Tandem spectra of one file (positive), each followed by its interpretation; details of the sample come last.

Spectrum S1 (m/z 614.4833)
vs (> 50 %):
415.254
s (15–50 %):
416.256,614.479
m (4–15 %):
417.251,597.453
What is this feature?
Likely formula C31H64O10 ([M+NH4]+, ion C31H68NO10+). This scan alone may not settle the call. It comes off at 1695 s.
Chance of each structure for C31H64O10 [M+NH4]+: CCCCCCCCCCCCCOCCOCCOCCOCCOCCOCCOCCOCCOCCO 26% | CC(C)CCCCCCCCCCOCCOCCOCCOCCOCCOCCOCCOCCOCCO 5% | CCCCCCCCCCC(C)COCCOCCOCCOCCOCCOCCOCCOCCOCCO 4% | none of these 65%
Annotated peaks: m/z 415.254 C18H39O10+ (C13H29N lost) | m/z 597.453 C31H65O10+ (NH3 lost) | m/z 614.479 C31H68NO10+ (precursor)

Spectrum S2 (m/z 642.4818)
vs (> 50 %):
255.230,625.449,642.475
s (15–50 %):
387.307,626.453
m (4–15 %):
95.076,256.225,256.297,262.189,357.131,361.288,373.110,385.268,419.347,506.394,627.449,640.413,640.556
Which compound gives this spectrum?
Tentatively CCCCCCCCCCCCCC(=O)OCCOCCOCCOCCOCCOCCOCCOCCOCCO or a related isomer (C32H64O11, [M+NH4]+). This scan alone may not settle the call. It comes off at 1701 s.
Chance of each structure for C32H64O11 [M+NH4]+: CCCCCCCCCCCCCC(=O)OCCOCCOCCOCCOCCOCCOCCOCCOCCO 56% | none of these 44%
Annotated peaks: m/z 255.230 C16H31O2+ | m/z 256.225 C15H30NO2+ | m/z 256.297 C17H38N+ | m/z 625.449 C32H65O11+ (NH3 lost) | m/z 642.475 C32H68NO11+ (precursor)

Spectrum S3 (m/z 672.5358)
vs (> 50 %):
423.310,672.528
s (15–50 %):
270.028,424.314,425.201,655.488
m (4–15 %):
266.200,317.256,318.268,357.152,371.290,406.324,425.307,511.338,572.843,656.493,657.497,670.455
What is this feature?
Formula candidates: C38H75NO6P+ 0.26. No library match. It comes off at 1691 s.

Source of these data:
Species: Bacteria (unidentified marine isolate)
Instrument: micrOTOF-Q II
Sample: method: C18 reverse phase, ESI positive, micrOTOF-Q II; medium: A1 liquid medium; material: bacterial culture extract; insecticidal activity class: C; extract: ethyl acetate
Project: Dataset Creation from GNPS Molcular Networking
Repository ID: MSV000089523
